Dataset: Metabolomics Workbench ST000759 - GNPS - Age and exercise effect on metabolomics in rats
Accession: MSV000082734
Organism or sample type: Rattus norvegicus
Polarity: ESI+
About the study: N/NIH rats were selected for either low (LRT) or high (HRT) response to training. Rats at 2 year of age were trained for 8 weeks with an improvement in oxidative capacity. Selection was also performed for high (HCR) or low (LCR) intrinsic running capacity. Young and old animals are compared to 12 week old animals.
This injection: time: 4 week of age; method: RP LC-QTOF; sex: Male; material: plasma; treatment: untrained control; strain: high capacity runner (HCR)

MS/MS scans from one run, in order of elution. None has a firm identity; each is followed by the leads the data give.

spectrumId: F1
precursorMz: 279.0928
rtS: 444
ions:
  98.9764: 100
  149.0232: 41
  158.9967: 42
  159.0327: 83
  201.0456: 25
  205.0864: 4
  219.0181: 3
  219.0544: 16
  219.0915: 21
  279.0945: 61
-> Reads as metal adduct ion.

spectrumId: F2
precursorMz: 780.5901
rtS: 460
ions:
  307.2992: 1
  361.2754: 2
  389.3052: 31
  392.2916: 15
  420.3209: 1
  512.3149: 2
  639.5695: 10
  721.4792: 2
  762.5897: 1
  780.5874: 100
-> Tentatively the lipid PE O-40:5 (C45H82NO7P, [M+H]+).
Fragment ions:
- 361.2754 C23H37O3+
- 389.3052 C25H41O3+
- 392.2916 C20H43NO4P+
- 512.3149 C27H47NO6P+
- 639.5695 C43H75O3+ (C2H8NO4P lost)
- 780.5874 precursor

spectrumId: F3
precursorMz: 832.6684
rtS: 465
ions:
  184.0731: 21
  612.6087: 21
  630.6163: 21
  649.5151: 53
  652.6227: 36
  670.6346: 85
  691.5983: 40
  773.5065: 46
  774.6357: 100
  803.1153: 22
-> Tentatively the lipid HexCer 42:2;O2 (C48H91NO8, [M+Na]+). Another ion of the same compound would help confirm this.
Fragment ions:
- 652.6227 C41H82NO4+ (C7H9NaO4 lost)
- 670.6346 C41H84NO5+ (C7H7NaO3 lost)
